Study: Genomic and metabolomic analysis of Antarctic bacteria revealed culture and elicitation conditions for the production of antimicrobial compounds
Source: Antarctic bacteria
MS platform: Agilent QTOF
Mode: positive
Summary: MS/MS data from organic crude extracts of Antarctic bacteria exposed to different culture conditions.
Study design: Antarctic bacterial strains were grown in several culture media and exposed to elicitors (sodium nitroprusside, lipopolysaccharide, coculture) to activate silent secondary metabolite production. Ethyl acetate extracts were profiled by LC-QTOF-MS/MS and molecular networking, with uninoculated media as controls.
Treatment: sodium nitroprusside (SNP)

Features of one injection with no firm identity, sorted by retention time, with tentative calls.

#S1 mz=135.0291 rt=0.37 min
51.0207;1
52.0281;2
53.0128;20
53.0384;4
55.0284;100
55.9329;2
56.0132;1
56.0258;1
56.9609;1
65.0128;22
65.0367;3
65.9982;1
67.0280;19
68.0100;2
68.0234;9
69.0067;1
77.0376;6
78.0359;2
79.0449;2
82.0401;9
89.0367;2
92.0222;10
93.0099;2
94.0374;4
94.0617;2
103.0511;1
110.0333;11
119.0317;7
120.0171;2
Ion formula probably C5H3N4O+. This ion alone may not settle the call.

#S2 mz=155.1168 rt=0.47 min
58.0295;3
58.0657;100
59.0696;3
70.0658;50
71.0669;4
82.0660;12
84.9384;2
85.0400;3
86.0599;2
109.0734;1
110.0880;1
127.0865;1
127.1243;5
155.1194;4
Ion C8H15N2O+, likely [M+H]+ of C8H14N2O; structure open. Estimated probability 0.84.
Chance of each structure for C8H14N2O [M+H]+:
CC1(C)NC(=O)C2CCCN21, p=13%
none of these, p=87%
Fragment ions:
58.0657 C3H8N+
70.0658 C4H8N+
82.0660 C5H8N+

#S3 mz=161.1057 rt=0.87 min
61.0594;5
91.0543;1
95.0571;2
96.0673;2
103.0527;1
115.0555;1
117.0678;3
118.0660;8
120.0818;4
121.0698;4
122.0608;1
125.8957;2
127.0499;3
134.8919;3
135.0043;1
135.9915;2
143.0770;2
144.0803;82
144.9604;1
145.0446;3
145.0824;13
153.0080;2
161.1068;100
Losses from the precursor: NH3 to 144.0803. Formula candidates: C10H13N2+ 0.96. If right, neutral C10H12N2, [M+H]+. If C10H13N2+: fragments: 144.0803 C10H10N+, 120.0818 C8H10N+, 118.0660 C8H8N+.

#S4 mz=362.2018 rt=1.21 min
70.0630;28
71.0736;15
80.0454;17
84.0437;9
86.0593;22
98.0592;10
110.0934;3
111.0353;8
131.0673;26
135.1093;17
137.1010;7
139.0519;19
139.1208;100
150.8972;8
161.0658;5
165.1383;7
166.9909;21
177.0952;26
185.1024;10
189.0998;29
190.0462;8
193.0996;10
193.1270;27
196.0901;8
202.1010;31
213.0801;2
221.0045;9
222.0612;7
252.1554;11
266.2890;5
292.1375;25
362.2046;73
By mass alone: 165.1383 C10H17N2+, 86.0593 C4H8NO+.

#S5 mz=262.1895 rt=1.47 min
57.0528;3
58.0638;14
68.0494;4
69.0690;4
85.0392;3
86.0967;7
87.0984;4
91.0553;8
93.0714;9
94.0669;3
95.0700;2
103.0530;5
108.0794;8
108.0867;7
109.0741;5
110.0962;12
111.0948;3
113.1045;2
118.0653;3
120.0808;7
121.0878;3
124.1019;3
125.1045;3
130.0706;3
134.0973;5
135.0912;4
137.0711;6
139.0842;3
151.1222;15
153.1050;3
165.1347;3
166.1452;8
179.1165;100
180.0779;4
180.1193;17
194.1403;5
By mass alone: 120.0808 C8H10N+, 110.0962 C7H12N+, 86.0967 C5H12N+, 58.0638 C3H8N+. Formula candidates: C15H24N3O+ 0.30.

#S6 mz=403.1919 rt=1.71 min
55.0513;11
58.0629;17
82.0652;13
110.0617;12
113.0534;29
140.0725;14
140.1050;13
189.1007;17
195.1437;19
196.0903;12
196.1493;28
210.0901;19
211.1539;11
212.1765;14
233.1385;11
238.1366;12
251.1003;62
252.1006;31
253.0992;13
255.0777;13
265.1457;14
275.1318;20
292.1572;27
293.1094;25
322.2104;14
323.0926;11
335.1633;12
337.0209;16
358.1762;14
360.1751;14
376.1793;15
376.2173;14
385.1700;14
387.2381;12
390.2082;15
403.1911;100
Losses from the precursor: HCN to 376.1793. By mass alone: 82.0652 C5H8N+.

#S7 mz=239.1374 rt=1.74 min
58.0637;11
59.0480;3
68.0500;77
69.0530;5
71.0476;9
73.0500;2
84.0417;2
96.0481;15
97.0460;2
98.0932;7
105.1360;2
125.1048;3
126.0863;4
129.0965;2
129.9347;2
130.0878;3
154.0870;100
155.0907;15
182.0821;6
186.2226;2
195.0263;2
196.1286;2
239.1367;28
By mass alone: 154.0870 C8H12NO2+, 68.0500 C4H6N+, 58.0637 C3H8N+. Formula candidates: C12H19N2O3+ 0.34.

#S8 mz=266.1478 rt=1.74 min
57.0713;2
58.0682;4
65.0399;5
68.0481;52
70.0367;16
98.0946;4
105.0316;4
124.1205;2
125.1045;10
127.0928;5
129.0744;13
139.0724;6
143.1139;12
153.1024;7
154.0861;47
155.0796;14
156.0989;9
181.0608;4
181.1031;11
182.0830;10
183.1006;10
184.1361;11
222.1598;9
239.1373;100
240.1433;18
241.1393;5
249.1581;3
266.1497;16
Losses from the precursor: HCN to 239.1373. Formula candidates: C13H20N3O3+ 0.11.
